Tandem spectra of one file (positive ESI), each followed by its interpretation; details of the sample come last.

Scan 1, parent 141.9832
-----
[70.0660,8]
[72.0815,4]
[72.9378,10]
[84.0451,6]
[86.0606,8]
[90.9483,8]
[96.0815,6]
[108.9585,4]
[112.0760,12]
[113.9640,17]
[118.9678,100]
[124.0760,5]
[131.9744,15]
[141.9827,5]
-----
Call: Reads as chromium adduct ion (CrC2H6N2O2+). Retention time: 7.9 min.

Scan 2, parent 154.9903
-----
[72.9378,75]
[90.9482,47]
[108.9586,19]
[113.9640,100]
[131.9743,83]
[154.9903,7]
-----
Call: Likely inorganic or metal-containing ion. Retention time: 7.9 min.

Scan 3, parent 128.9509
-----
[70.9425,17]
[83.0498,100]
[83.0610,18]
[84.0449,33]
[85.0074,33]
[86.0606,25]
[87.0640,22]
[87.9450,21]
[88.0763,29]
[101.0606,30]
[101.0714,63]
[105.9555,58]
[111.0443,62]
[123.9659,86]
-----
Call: No annotation. Retention time: 7.9 min.

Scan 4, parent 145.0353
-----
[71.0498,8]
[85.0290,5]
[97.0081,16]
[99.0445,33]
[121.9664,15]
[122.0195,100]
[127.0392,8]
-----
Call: No confident match or formula. Retention time: 8.0 min.

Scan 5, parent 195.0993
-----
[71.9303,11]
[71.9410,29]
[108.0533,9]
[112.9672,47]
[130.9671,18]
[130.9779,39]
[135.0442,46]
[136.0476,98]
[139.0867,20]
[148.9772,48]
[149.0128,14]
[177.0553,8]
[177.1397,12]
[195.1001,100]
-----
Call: Tentative composition C9H16NaO3+. Another ion of the same compound would help confirm this. Much of the strong signal is not assigned to this ion. Retention time: 8.0 min.

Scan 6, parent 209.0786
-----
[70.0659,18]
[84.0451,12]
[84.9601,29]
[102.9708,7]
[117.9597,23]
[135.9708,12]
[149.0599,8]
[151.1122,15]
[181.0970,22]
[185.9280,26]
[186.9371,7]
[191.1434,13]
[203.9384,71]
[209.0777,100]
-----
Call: By mass alone: 84.0451 C4H6NO+. Often a marker: 84.0451 (glutamate or glutamine fragment); isomers are possible. Retention time: 7.9 min.

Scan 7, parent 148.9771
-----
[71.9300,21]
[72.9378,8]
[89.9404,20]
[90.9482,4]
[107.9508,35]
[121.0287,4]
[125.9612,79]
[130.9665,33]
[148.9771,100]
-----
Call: Likely inorganic or metal-containing ion. Retention time: 7.9 min.

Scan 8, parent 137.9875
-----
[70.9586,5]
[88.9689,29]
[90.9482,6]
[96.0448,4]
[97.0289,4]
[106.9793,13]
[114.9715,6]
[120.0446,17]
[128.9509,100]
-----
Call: Likely inorganic or metal-containing ion. Retention time: 7.9 min.

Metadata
Acquired on: Q Exactive
Run type: blank
Study: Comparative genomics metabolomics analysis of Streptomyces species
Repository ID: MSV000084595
